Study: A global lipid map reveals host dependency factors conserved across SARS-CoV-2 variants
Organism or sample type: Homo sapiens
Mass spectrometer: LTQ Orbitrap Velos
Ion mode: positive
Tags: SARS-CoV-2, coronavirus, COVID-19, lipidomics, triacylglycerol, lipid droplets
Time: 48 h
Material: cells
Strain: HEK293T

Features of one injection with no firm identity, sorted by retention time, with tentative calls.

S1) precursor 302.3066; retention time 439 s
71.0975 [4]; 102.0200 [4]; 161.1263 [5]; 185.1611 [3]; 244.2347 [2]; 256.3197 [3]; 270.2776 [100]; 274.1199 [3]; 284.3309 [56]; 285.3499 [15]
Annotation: Ion formula C18H40NO2+; adduct and structure open.

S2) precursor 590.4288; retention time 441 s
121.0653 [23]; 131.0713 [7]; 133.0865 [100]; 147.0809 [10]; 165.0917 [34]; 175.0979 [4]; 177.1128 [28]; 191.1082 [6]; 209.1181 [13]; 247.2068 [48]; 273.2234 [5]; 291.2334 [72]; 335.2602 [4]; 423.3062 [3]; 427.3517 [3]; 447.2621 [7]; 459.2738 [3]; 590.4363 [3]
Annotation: [M+NH4]+ of C31H56O9; a weak lead is CCCCCCCCCc1ccc(OCCOCCOCCOCCOCCOCCOCCOCCO)cc1 or something close to it.
Structure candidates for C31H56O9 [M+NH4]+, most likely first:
  CCCCCCCCCc1ccc(OCCOCCOCCOCCOCCOCCOCCOCCO)cc1 (29%)
  CCC(C)CCC(CC)c1ccc(OCCOCCOCCOCCOCCOCCOCCOCCO)cc1 (4%)
  CCCCCCC(C)(C)c1ccc(OCCOCCOCCOCCOCCOCCOCCOCCO)cc1 (4%)
  CCCCC(CCCC)c1ccc(OCCOCCOCCOCCOCCOCCOCCOCCO)cc1 (3%)
  other (60%)
Peak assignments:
  121.0653: C8H9O+
  131.0713: C6H11O3+
  147.0809: C10H11O+
  165.0917: C10H13O2+
  175.0979: C8H15O4+
  191.1082: C12H15O2+
  209.1181: C12H17O3+
  247.2068: C17H27O+
  273.2234: C19H29O+
  291.2334: C19H31O2+
  447.2621: C22H39O9+ loss of C9H21N

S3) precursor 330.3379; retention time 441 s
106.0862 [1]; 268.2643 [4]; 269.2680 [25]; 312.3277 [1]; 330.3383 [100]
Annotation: Ion formula C20H44NO2+; adduct and structure open. This scan alone may not settle the call.

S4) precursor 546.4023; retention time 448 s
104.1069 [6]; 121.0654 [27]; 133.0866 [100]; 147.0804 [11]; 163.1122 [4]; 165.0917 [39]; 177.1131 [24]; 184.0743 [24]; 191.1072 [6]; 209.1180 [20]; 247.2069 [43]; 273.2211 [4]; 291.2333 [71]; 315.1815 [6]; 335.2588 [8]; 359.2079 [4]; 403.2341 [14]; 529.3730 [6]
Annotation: [M+NH4]+ of C29H52O8; a weak lead is CCCCCCCCCc1ccc(OCCOCCOCCOCCOCCOCCOCCO)cc1 or something close to it.
Structure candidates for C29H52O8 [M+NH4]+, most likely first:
  CCCCCCCCCc1ccc(OCCOCCOCCOCCOCCOCCOCCO)cc1 (21%)
  CCCCCCC(C)(C)c1ccc(OCCOCCOCCOCCOCCOCCOCCO)cc1 (17%)
  other (62%)
Peak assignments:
  121.0654: C8H9O+
  147.0804: C10H11O+
  163.1122: C11H15O+
  165.0917: C10H13O2+
  184.0743: C9H12O4+•
  191.1072: C12H15O2+
  209.1180: C12H17O3+
  247.2069: C17H27O+
  291.2333: C19H31O2+
  315.1815: C16H27O6+
  359.2079: C18H31O7+ loss of C11H25NO
  403.2341: C20H35O8+ loss of C9H21N

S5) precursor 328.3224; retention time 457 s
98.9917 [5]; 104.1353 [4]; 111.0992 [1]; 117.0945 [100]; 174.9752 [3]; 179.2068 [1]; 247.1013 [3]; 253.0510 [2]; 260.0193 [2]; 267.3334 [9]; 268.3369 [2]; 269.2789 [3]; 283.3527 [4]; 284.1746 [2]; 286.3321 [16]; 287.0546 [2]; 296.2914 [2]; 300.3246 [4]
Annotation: Tentative composition C20H42NO2+. Some main peaks are unassigned, so the spectrum may be mixed.

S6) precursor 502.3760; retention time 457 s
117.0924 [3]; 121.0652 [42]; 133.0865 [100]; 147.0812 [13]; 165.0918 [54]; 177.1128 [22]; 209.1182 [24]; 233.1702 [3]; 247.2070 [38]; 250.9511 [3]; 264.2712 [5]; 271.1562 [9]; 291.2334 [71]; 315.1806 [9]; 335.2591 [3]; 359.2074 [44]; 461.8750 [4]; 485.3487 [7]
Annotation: [M+NH4]+ of C27H48O7; a weak lead is CCCCCCCCCc1ccc(OCCOCCOCCOCCOCCOCCO)cc1 or something close to it.
Structure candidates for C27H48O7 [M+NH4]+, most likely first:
  CCCCCCCCCc1ccc(OCCOCCOCCOCCOCCOCCO)cc1 (37%)
  CCCCCCC(C)(C)c1ccc(OCCOCCOCCOCCOCCOCCO)cc1 (29%)
  CCC(C)CCC(CC)c1ccc(OCCOCCOCCOCCOCCOCCO)cc1 (4%)
  other (30%)
Peak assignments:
  121.0652: C8H9O+
  147.0812: C10H11O+
  165.0918: C10H13O2+
  209.1182: C12H17O3+
  247.2070: C17H27O+
  315.1806: C16H27O6+ loss of C11H25NO
  359.2074: C18H31O7+ loss of C9H21N
  485.3487: C27H49O7+ loss of NH3

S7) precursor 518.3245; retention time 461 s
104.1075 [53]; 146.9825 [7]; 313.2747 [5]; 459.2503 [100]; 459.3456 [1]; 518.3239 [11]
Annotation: Probably LPC 16:0, C24H50NO7P, as [M+Na]+.
Peak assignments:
  104.1075: C5H14NO+
  146.9825: C2H5NaO4P+
  313.2747: C19H37O3+
  459.2503: C21H41NaO7P+ loss of C3H9N
  518.3239: C24H50NNaO7P+ (precursor)

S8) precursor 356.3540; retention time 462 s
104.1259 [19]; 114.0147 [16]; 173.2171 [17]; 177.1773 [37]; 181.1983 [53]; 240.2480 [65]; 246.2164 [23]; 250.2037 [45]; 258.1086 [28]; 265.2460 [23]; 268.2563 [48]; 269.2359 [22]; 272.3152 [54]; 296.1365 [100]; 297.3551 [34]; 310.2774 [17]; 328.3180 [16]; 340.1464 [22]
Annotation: Tentative composition C22H46NO2+. Some main peaks are unassigned, so the spectrum may be mixed.

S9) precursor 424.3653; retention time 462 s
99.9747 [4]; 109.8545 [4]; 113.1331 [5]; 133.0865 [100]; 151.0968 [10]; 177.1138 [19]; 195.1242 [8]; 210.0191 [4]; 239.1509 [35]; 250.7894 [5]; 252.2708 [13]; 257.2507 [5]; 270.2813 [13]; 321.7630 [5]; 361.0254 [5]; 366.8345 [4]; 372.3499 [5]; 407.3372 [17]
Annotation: [M+NH4]+ of C22H46O6; probably Laureth-5, CCCCCCCCCCCCOCCOCCOCCOCCOCCO or a near isomer. Class: Organooxygen compounds.
Structure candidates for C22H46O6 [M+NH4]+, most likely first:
  Laureth-5, CCCCCCCCCCCCOCCOCCOCCOCCOCCO (75%)
  other (25%)
Peak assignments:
  113.1331: C8H17+
  151.0968: C6H15O4+
  195.1242: C8H19O5+
  239.1509: C10H23O6+ loss of C12H27N
  407.3372: C22H47O6+ loss of NH3

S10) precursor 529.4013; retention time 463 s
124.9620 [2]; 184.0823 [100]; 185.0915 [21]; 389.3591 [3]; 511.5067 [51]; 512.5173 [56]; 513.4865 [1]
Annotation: Tentative composition C32H53N2O4+. This scan alone may not settle the call. Some main peaks are unassigned, so the spectrum may be mixed.

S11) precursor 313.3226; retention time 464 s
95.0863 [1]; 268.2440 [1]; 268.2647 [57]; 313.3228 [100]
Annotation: Ion C19H41N2O+, likely [M+H]+ of C19H40N2O; structure open.
Structure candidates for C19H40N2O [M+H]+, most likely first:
  N-[3-(dimethylamino)propyl]tetradecanamide, CCCCCCCCCCCCCC(=O)NCCCN(C)C (43%)
  N-[2-(dimethylamino)ethyl]pentadecanamide, CCCCCCCCCCCCCCC(=O)NCCN(C)C (8%)
  N-[2-(dimethylamino)ethyl]-N-methyltetradecanamide, CCCCCCCCCCCCCC(=O)N(C)CCN(C)C (6%)
  N-[3-(dimethylamino)propyl]-2-hexyloctanamide, CCCCCCC(CCCCCC)C(=O)NCCCN(C)C (5%)
  other (38%)
Peak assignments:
  268.2647: C17H34NO+ loss of C2H7N
  313.3228: C19H41N2O+ (precursor)

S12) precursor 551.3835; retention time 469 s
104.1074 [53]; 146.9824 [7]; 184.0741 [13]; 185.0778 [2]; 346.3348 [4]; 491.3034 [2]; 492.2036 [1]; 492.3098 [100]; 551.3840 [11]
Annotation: Tentative composition C32H52N2NaO4+. This ion alone may not settle the call.
Peak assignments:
  104.1074: C5H14NO+
  184.0741: C10H11NNaO+
  492.3098: C29H43NNaO4+ loss of C3H9N
  551.3840: C32H52N2NaO4+ (precursor)

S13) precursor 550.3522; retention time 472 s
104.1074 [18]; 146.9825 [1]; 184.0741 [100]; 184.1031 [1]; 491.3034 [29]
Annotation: Ion C27H53NO8P+, likely [M+H]+ of C27H52NO8P; structure open.
Structure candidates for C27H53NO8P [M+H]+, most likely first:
  CCCCCCCCC=CCCCCCCCC(=O)OCC(COP(=O)(O)OCC[N+](C)(C)C)OC=O (18%)
  CCCCCCCCC=CCCCCCCCC(=O)OC(COC=O)COP(=O)(O)OCC[N+](C)(C)C (6%)
  other (76%)
Peak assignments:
  104.1074: C5H14NO+
  184.0741: C5H15NO4P+

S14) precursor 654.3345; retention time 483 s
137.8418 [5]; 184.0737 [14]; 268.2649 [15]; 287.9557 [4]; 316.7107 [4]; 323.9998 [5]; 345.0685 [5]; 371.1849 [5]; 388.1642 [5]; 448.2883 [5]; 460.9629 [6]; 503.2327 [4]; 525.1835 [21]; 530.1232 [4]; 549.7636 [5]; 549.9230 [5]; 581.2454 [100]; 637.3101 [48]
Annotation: Tentative composition C33H54NO8P2+.
Structure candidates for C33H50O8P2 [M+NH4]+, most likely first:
  CC(C)(C)c1ccc(OP2(=O)OCC3(CO2)COP(=O)(Oc2ccc(C(C)(C)C)cc2C(C)(C)C)OC3)c(C(C)(C)C)c1 (33%)
  other (67%)
Peak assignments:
  184.0737: C5H15NO4P+
  268.2649: C17H34NO+
  345.0685: C21H14O3P+
  503.2327: C24H41O7P2+ loss of C9H13NO
  525.1835: C25H35O8P2+ loss of C8H19N
  581.2454: C29H43O8P2+ loss of C4H11N
  637.3101: C33H51O8P2+ loss of NH3

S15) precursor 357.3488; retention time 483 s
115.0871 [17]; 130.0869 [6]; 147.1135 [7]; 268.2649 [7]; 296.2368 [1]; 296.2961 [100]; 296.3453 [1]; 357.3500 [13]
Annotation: Ion C21H45N2O2+, likely [M+H]+ of C21H44N2O2; structure open.
Structure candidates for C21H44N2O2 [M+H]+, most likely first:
  3-(hexadecanoylamino)-N,N-dimethylpropan-1-amine oxide, CCCCCCCCCCCCCCCC(=O)NCCC[N+](C)(C)[O-] (15%)
  N-[3-(2-hydroxyethylamino)propyl]hexadecanamide, CCCCCCCCCCCCCCCC(=O)NCCCNCCO (7%)
  other (78%)
Peak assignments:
  115.0871: C5H11N2O+
  130.0869: C6H12NO2+
  147.1135: C6H15N2O2+
  268.2649: C17H34NO+ loss of C4H11NO
  296.2961: C19H38NO+ loss of C2H7NO
  357.3500: C21H45N2O2+ (precursor)

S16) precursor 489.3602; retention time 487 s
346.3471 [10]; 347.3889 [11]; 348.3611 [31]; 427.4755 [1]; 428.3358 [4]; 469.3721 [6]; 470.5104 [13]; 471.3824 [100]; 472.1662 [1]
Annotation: Ion formula C30H49O5+; adduct and structure open. This scan alone may not settle the call. Some main peaks are unassigned, so the spectrum may be mixed.

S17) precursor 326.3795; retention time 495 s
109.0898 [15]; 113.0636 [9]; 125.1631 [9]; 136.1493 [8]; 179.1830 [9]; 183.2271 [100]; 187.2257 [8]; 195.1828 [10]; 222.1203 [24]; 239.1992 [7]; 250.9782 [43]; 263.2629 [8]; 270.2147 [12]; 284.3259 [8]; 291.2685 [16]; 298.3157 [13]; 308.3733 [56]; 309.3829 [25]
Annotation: Tentative composition C22H48N+. This scan alone may not settle the call. Some main peaks are unassigned, so the spectrum may be mixed.

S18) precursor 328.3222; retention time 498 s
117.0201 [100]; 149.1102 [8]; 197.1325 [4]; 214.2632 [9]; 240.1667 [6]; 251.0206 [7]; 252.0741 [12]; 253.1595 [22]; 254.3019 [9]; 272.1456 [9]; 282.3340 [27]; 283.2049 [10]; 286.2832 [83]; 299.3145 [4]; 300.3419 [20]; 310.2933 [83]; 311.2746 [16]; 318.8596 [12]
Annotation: Tentative composition C20H42NO2+. Some main peaks are unassigned, so the spectrum may be mixed.

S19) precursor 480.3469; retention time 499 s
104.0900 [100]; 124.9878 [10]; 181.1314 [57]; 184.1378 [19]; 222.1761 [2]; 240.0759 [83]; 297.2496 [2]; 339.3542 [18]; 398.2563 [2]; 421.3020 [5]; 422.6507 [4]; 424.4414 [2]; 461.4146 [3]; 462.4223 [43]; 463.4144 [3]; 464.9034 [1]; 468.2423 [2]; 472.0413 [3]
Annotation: Tentative composition C24H51NO6P+. This scan alone may not settle the call. Some main peaks are unassigned, so the spectrum may be mixed.

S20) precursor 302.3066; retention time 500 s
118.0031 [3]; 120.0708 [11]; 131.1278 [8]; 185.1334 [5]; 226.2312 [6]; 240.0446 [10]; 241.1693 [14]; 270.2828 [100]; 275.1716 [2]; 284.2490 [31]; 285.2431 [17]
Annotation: Ion formula C18H40NO2+; adduct and structure open. Some main peaks are unassigned, so the spectrum may be mixed.

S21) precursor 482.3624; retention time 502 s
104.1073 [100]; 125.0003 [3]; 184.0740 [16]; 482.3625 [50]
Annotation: Probably LPC O-16:0, C24H52NO6P, as [M+H]+.
Peak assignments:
  104.1073: C5H14NO+
  184.0740: C5H15NO4P+
  482.3625: C24H53NO6P+ (precursor)

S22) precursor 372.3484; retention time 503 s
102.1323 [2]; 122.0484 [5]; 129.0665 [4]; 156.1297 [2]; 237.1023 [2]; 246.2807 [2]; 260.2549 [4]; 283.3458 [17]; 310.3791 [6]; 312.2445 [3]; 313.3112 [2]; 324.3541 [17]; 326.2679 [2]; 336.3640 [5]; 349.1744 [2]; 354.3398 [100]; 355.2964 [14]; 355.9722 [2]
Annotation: Ion formula C22H46NO3+; adduct and structure open.

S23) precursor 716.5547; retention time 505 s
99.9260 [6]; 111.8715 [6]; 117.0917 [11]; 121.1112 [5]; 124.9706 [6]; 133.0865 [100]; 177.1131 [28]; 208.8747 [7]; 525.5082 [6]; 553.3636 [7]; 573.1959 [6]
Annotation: Tentative composition C36H78NO12+. The call may need more than this one scan.
Structure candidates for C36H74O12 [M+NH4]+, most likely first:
  CCCCCCCCCCCCCCOCCOCCOCCOCCOCCOCCOCCOCCOCCOCCOCCO (28%)
  other (72%)
Peak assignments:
  117.0917: C6H13O2+
  133.0865: C6H13O3+
  177.1131: C8H17O4+

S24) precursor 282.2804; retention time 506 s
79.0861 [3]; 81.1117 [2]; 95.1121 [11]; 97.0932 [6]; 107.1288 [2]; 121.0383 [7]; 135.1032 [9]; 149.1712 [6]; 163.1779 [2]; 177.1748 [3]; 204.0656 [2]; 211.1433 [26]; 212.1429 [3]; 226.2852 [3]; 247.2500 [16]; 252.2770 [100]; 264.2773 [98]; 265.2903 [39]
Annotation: Tentative composition C18H36NO+. Some main peaks are unassigned, so the spectrum may be mixed.

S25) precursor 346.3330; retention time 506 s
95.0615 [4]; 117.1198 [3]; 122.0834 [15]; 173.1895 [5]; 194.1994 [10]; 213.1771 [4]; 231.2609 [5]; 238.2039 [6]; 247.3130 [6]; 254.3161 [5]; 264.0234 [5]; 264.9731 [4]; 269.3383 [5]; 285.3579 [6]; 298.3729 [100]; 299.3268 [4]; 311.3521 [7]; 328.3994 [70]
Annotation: Tentative composition C20H44NO3+. Some main peaks are unassigned, so the spectrum may be mixed.
